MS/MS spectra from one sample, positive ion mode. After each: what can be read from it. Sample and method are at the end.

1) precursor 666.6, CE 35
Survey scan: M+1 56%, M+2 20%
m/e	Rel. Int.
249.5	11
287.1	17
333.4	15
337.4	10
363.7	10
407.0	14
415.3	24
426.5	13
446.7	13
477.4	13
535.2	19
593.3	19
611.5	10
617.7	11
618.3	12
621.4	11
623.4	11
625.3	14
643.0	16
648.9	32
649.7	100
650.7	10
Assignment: Best ion formula, uncertain: C41H80NO5+. This spectrum alone may not be enough to confirm it. RT = 6110 s

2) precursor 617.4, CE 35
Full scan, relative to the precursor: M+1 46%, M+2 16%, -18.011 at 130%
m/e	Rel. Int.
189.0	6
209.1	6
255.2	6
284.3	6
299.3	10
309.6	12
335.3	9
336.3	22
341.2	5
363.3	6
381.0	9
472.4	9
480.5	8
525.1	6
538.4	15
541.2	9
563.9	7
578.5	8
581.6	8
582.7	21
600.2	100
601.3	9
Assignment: Best ion formula, uncertain: C40H57O5+. This spectrum alone may not be enough to confirm it. RT = 6112 s

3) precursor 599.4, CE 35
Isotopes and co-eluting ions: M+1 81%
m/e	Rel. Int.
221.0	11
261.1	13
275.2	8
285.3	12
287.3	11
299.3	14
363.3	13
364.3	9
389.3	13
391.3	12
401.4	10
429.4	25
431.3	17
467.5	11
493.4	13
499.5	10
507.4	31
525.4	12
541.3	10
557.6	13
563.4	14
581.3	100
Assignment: Best ion formula, uncertain: C40H55O4+. This spectrum alone may not be enough to confirm it. RT = 6120 s

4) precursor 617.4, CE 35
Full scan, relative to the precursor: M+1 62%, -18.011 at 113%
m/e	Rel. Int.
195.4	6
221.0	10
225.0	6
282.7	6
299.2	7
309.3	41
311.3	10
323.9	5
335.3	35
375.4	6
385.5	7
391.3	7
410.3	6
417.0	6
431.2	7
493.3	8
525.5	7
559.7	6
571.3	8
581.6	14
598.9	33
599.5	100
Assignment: Best ion formula, uncertain: C40H57O5+. This spectrum alone may not be enough to confirm it. RT = 6123 s

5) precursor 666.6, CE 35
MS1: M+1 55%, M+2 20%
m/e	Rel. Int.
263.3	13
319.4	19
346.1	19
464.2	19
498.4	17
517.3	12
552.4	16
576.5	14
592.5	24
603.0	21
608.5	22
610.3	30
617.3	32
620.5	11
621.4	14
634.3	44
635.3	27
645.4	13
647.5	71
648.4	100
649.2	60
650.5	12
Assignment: Best ion formula, uncertain: C41H80NO5+. This spectrum alone may not be enough to confirm it. RT = 6126 s

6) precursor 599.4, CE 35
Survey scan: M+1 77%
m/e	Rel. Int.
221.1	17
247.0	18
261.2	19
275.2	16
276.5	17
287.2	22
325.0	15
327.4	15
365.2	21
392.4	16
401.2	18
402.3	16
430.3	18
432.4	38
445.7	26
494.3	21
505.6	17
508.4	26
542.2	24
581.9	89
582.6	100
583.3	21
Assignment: Best ion formula, uncertain: C40H55O4+. This spectrum alone may not be enough to confirm it. RT = 6127 s

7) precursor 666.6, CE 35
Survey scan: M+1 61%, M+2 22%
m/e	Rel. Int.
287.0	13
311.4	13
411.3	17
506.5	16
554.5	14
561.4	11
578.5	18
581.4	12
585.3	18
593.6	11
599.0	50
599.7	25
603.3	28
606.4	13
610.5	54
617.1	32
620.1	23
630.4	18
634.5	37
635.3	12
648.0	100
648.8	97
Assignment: Best ion formula, uncertain: C41H80NO5+. This spectrum alone may not be enough to confirm it. RT = 6132 s

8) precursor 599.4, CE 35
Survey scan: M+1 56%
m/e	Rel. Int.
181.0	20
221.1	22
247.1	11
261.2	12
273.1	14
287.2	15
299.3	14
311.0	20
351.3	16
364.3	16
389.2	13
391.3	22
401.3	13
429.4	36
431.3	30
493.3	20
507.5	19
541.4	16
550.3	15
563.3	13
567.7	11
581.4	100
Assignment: Best ion formula, uncertain: C40H55O4+. This spectrum alone may not be enough to confirm it. RT = 6149 s

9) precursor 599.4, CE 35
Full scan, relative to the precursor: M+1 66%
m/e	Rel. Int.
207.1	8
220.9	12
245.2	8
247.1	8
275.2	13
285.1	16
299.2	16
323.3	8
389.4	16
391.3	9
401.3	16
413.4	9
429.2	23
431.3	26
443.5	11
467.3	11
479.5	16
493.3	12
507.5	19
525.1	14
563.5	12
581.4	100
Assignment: Best ion formula, uncertain: C40H55O4+. This spectrum alone may not be enough to confirm it. RT = 6151 s

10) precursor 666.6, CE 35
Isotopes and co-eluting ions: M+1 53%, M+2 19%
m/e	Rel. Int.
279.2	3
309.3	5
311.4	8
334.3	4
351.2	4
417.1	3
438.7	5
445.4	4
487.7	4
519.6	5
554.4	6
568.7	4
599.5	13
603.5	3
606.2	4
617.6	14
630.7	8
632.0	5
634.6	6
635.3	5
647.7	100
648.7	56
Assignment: Best ion formula, uncertain: C41H80NO5+. This spectrum alone may not be enough to confirm it. RT = 6155 s

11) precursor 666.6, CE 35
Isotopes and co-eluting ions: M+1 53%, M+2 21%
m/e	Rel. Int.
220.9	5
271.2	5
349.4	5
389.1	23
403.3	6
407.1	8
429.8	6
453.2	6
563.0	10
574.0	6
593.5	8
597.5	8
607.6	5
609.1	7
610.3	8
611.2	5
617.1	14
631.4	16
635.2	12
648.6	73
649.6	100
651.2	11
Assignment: Best ion formula, uncertain: C41H80NO5+. This spectrum alone may not be enough to confirm it. RT = 6158 s

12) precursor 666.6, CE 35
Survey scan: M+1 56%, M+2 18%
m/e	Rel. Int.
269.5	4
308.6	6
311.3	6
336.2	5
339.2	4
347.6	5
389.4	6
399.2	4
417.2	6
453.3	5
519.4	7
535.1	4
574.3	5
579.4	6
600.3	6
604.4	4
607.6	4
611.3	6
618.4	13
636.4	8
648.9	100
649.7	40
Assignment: Best ion formula, uncertain: C41H80NO5+. This spectrum alone may not be enough to confirm it. RT = 6159 s

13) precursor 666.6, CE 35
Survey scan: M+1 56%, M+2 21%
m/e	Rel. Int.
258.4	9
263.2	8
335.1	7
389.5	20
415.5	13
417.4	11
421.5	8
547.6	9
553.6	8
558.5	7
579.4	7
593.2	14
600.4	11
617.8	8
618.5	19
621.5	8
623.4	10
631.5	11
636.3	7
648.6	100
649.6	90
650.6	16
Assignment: Best ion formula, uncertain: C41H80NO5+. This spectrum alone may not be enough to confirm it. RT = 6162 s

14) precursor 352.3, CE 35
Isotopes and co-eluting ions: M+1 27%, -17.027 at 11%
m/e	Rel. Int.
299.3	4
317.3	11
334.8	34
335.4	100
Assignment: Best ion formula, uncertain: C22H42NO2+. This spectrum alone may not be enough to confirm it. RT = 6162 s

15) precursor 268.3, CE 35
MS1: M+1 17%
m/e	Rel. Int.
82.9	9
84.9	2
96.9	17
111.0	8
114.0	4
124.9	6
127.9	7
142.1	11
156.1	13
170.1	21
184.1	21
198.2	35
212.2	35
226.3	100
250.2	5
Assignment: Best ion formula, uncertain: C17H34NO+. This spectrum alone may not be enough to confirm it. RT = 6176 s

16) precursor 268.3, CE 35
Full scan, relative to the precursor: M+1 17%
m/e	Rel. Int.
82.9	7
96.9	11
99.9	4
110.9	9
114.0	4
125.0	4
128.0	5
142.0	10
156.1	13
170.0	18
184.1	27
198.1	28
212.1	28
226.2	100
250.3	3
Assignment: Best ion formula, uncertain: C17H34NO+. This spectrum alone may not be enough to confirm it. RT = 6178 s

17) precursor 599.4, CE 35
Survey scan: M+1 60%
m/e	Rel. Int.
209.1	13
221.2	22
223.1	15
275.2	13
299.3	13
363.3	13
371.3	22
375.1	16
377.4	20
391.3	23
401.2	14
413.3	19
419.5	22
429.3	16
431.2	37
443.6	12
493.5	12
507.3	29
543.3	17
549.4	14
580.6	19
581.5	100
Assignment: Best ion formula, uncertain: C40H55O4+. This spectrum alone may not be enough to confirm it. RT = 6178 s

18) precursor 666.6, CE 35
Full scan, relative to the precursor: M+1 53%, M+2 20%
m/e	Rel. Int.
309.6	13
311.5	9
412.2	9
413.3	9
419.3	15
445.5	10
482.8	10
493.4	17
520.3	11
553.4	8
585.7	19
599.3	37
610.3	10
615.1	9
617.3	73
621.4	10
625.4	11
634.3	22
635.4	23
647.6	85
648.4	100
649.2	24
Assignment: Best ion formula, uncertain: C41H80NO5+. This spectrum alone may not be enough to confirm it. RT = 6181 s

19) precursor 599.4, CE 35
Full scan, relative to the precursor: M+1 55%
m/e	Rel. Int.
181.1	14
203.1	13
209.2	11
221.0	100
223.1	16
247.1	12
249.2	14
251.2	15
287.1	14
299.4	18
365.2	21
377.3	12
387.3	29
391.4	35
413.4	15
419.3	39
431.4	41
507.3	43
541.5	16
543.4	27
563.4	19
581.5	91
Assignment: Best ion formula, uncertain: C40H55O4+. This spectrum alone may not be enough to confirm it. RT = 6206 s

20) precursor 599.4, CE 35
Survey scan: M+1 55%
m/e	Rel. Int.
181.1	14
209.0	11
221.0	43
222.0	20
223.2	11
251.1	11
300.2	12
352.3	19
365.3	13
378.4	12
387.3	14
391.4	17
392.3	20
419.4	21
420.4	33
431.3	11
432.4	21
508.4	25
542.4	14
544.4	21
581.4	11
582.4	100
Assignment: Best ion formula, uncertain: C40H55O4+. This spectrum alone may not be enough to confirm it. RT = 6207 s

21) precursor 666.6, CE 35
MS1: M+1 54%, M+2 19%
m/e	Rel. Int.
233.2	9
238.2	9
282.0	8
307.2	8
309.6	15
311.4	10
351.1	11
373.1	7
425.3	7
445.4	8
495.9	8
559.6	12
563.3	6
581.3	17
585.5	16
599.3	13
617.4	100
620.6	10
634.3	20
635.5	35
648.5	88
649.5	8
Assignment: Best ion formula, uncertain: C41H80NO5+. This spectrum alone may not be enough to confirm it. RT = 6207 s

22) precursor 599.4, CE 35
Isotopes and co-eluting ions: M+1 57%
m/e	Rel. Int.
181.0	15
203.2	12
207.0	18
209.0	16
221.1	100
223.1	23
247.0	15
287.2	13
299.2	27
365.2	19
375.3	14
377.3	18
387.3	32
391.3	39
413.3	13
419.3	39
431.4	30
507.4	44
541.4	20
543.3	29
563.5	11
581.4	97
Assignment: Best ion formula, uncertain: C40H55O4+. This spectrum alone may not be enough to confirm it. RT = 6210 s

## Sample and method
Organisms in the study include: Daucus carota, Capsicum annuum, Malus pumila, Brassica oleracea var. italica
Mass spectrometer: LTQ-FT (Thermo Fisher Scientific)
This injection: organism: Capsicum annuum; isolate: KDRI2022_SE62_KP009; tissue: fruit
Title: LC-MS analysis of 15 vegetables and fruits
